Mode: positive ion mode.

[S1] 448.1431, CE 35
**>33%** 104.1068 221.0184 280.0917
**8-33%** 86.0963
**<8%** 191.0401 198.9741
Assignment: Fragments with one fitting formula: 104.1068 C5H14NO+, 86.0963 C5H12N+. Commonly read as 104.1068 (choline), though other structures fit. Elutes at 8.5 min.

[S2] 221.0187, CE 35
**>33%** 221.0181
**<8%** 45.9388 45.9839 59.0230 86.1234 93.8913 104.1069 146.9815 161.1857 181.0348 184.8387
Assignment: Composition C5H11NaO6P+; not identified further. Possibly formed in the source. Elutes at 8.5 min.

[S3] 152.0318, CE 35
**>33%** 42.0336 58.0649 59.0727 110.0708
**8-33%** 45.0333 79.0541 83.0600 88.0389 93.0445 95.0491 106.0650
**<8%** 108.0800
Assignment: Composition C5H7NNaO3+; not identified further. Another ion of the same compound would help confirm this. Some main peaks are unassigned, so the spectrum may be mixed. Elutes at 8.5 min.

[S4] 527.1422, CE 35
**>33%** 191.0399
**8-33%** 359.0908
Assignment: Formula candidates: C27H24N2NaO8+ (93% of fragment height). Top candidate: [M+Na]+ of C27H24N2O8. Elutes at 8.5 min.

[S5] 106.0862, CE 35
**>33%** 42.0337 [C2H4N+ loss of C2H8O2] 60.0442 [C2H6NO+ loss of C2H6O] 70.0648 [C4H8N+ loss of 2 H2O] 88.0754 [C4H10NO+ loss of H2O]
**8-33%** 44.0493 [C2H6N+ loss of C2H6O2] 45.0333 [C2H5O+ loss of C2H7NO] 88.0390 106.0859 [C4H12NO2+ (precursor)]
Assignment: Tentatively Diethanolamine, OCCNCCO (C4H11NO2, [M+H]+). Class: Organonitrogen compounds. Elutes at 8.6 min.
Possible structures for C4H11NO2 [M+H]+ (probability): 56% Diethanolamine, OCCNCCO; 44% other

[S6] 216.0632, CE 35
**>33%** 44.0493 [C2H6N+]
**<8%** 62.0598 [C2H8NO+]
Assignment: [M+H]+ of C5H14NO6P, probably glycerol-3-phosphoethanolamine, NCCOP(=O)(O)OCC(O)CO. Elutes at 8.6 min.
Possible structures for C5H14NO6P [M+H]+ (probability): 77% glycerol-3-phosphoethanolamine, NCCOP(=O)(O)OCC(O)CO; 23% other

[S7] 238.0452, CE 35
**>33%** 195.0028 [C3H9NaO6P+ loss of C2H5N]
**8-33%** 176.9922 [C3H7NaO5P+ loss of C2H7NO]
**<8%** 115.0362 [C3H8NaO3+] 238.0454 [C5H14NNaO6P+ (precursor)]
Assignment: Tentatively glycerol-3-phosphoethanolamine, NCCOP(=O)(O)OCC(O)CO (C5H14NO6P, [M+Na]+). Elutes at 8.6 min.
Possible structures for C5H14NO6P [M+Na]+ (probability): 61% glycerol-3-phosphoethanolamine, NCCOP(=O)(O)OCC(O)CO; 39% other

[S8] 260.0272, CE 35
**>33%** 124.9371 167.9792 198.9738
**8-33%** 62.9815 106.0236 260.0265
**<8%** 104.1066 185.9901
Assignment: Reads as inorganic or metal-containing ion. Elutes at 8.7 min.

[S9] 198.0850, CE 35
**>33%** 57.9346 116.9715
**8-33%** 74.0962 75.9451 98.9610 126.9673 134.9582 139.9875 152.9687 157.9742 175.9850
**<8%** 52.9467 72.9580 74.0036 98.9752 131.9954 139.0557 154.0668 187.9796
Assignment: Composition C6H13N3NaO3+; not identified further. A better scan would help confirm this. Some main peaks are unassigned, so the spectrum may be mixed. Elutes at 8.7 min.

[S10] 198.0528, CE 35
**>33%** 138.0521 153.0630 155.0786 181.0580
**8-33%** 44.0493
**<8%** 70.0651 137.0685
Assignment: Tentative composition C5H13NO5P+. Another ion of the same compound would help confirm this. The spectrum may be mixed. Elutes at 8.7 min.

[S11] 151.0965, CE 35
**>33%** 45.0333 [C2H5O+]
**8-33%** 42.0336 89.0593 [C4H9O2+ (*CCOCCO)]
Assignment: [M+H]+ of C6H14O4, probably Triethylene glycol, OCCOCCOCCO. Elutes at 8.7 min.
Possible structures for C6H14O4 [M+H]+ (probability): 77% Triethylene glycol, OCCOCCOCCO; 23% other

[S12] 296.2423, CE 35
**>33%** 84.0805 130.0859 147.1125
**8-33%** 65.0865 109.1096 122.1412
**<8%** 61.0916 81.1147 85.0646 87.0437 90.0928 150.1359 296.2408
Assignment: Fragments with one fitting formula: 87.0437 C4H7O2+, 85.0646 C5H9O+, 84.0805 C5H10N+. Commonly read as 84.0805 (lysine or pipecolate immonium), though other structures fit. Elutes at 8.8 min.

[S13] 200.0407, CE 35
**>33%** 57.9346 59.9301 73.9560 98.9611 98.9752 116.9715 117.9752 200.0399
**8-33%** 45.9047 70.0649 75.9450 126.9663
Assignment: Reads as inorganic or metal-containing ion. Elutes at 8.9 min.

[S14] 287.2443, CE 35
**>33%** 100.0754 [C5H10NO+]
**8-33%** 171.1489 [C9H19N2O+]
Assignment: Tentatively N1,N12-Diacetylspermine, CC(=O)NCCCNCCCCNCCCNC(C)=O (C14H30N4O2, [M+H]+). Elutes at 8.9 min.
Possible structures for C14H30N4O2 [M+H]+ (probability): 66% N1,N12-Diacetylspermine, CC(=O)NCCCNCCCCNCCCNC(C)=O; 34% other

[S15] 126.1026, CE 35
**>33%** 62.0884 69.0332 81.0444 [C4H5N2+ loss of C2H7N] 95.0599 [C5H7N2+ loss of CH5N] 96.0678 97.0756 [C5H9N2+ loss of CH3N] 109.0756 [C6H9N2+ loss of NH3] 126.1021 [C6H12N3+ (precursor)]
**8-33%** 41.0384 [C3H5+ loss of C3H7N3] 42.0337 [C2H4N+ loss of C4H8N2] 54.0336 [C3H4N+ loss of C3H8N2] 56.0493 [C3H6N+ loss of C3H6N2] 58.0650 [C3H8N+ loss of C3H4N2] 61.0916 68.0492 [C4H6N+ loss of C2H6N2] 97.0712 98.0791 108.0439
**<8%** 42.0416 53.0384 [C4H5+ loss of C2H7N3] 53.9549 92.9644
Assignment: Tentatively 3-methylhistamine, Cn1cncc1CCN (C6H11N3, [M+H]+). The spectrum may be mixed. Elutes at 8.9 min.
Possible structures for C6H11N3 [M+H]+ (probability): 64% 3-methylhistamine, Cn1cncc1CCN; 36% other

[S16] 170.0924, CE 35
**>33%** 96.0680 109.0758 [C6H9N2+ loss of CH3NO2]
**8-33%** 68.0492 [C4H6N+] 83.0601 [C4H7N2+ (*c1cncn1C)] 95.0602 [C5H7N2+ (*Cc1cncn1C)] 97.0757 [C5H9N2+ (*Cc1cncn1C)] 124.0867 [C6H10N3+ loss of CH2O2] 126.1023 [C6H12N3+ loss of CO2] 170.0922 [C7H12N3O2+ (precursor)]
**<8%** 56.0493 [C3H6N+] 59.0602 [C2H7N2+]
Assignment: [M+H]+ of C7H11N3O2, probably 3-methylhistidine, Cn1cncc1CC(N)C(=O)O. Elutes at 8.9 min.
Possible structures for C7H11N3O2 [M+H]+ (probability): 74% 3-methylhistidine, Cn1cncc1CC(N)C(=O)O; 5% 1-Methyl-L-histidine, Cn1cnc(CC(N)C(=O)O)c1; 21% other

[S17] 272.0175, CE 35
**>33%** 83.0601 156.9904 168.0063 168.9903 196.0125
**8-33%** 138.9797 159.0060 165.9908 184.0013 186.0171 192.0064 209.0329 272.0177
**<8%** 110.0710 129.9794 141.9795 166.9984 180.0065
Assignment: Mass differences fit C3H2O3 to 186.0171. Elutes at 9.0 min.

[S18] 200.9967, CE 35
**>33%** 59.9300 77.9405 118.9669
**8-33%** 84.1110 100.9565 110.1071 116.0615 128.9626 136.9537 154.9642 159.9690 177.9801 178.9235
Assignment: Reads as inorganic or metal-containing ion. Elutes at 9.0 min.

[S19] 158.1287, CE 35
**>33%** 46.0649 [C2H8N+] 71.0488 [C4H7O+ loss of C3H9N3] 71.0601 [C3H7N2+ loss of C4H9NO] 110.0709 [C5H8N3+ loss of C2H8O]
**8-33%** 41.0385 [C3H5+] 43.0541 [C3H7+] 58.0649 [C3H8N+] 70.0648 [C4H8N+ loss of C3H8N2O] 83.0601 [C4H7N2+ loss of C3H9NO] 88.0867 [C3H10N3+ loss of C4H6O] 93.0444 112.0713 158.1283 [C7H16N3O+ (precursor)]
**<8%** 42.9246 57.0446 [C2H5N2+] 59.9807 81.9722 115.0558
Assignment: Ion C7H16N3O+, likely [M+H]+ of C7H15N3O; structure open. The spectrum may be mixed. Elutes at 9.0 min.

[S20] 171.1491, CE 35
**>33%** 84.0440 [C4H6NO+ loss of C5H13N] 97.0712 100.0753 [C5H10NO+ loss of C4H9N]
**8-33%** 46.0649 [C2H8N+] 55.0540 [C4H7+] 56.0492 [C3H6N+] 58.0649 [C3H8N+] 68.0492 [C4H6N+] 69.0525 72.0440 [C3H6NO+ loss of C6H13N] 83.0600 [C4H7N2+ loss of C5H12O] 84.0633 84.0804 [C5H10N+ loss of C4H9NO] 89.0705 [C3H9N2O+ loss of C6H10] 96.0633 96.0678 97.0754 [C5H9N2+ loss of C4H10O] 98.0789 110.0790 125.0897 126.0908 171.1486 [C9H19N2O+ (precursor)]
Assignment: Tentative composition C9H19N2O+. The spectrum may be mixed. Elutes at 9.1 min.

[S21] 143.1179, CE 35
**>33%** 42.0336 [C2H4N+] 43.0176 [C2H3O+] 57.0696 [C4H9+ loss of C3H6N2O] 59.0601 [C2H7N2+ loss of C5H8O] 67.0539 [C5H7+ loss of C2H8N2O] 84.0804 [C5H10N+ loss of C2H5NO] 85.0644 [C5H9O+ loss of C2H6N2] 143.1174 [C7H15N2O+ (precursor)]
**8-33%** 41.0384 [C3H5+] 56.0492 [C3H6N+ loss of C4H9NO] 57.0333 [C3H5O+ loss of C4H10N2] 61.0281
**<8%** 55.0540 [C4H7+ loss of C3H8N2O] 65.0383 [C5H5+ loss of C2H10N2O] 96.0680 97.0756 [C5H9N2+ loss of C2H6O] 125.0706
Assignment: Ion C7H15N2O+, likely [M+H]+ of C7H14N2O; structure open. Elutes at 9.1 min.

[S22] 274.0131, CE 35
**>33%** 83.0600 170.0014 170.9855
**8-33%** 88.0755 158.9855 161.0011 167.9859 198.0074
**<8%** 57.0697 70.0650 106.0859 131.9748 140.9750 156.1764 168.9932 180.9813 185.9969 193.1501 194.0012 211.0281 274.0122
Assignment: Formula candidates: C8H8N3O6S+ (69% of fragment height). Top candidate: [M+H]+ of C8H7N3O6S. Assuming C8H8N3O6S+: fragments: 194.0012 C7H4N3O2S+, 185.9969 C5H4N3O3S+, 170.9855 C5H3N2O3S+, 170.0014 C5H4N3O2S+, 161.0011 C4H5N2O3S+, 158.9855 C4H3N2O3S+, 140.9750 C4HN2O2S+, 131.9748 C3H2NO3S+. Elutes at 9.1 min.

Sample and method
Sample origin: Homo sapiens
Instrument: Thermo Orbitrap Fusion Lumos Tribrid
Sample metadata: clinical group: leukemia, short-term responder to CD19 CAR T therapy; treatment: CD19 CAR T cell therapy; time: day 28 after CAR T infusion; material: bone marrow serum; method: HILIC positive; outcome: Short term responders
Study: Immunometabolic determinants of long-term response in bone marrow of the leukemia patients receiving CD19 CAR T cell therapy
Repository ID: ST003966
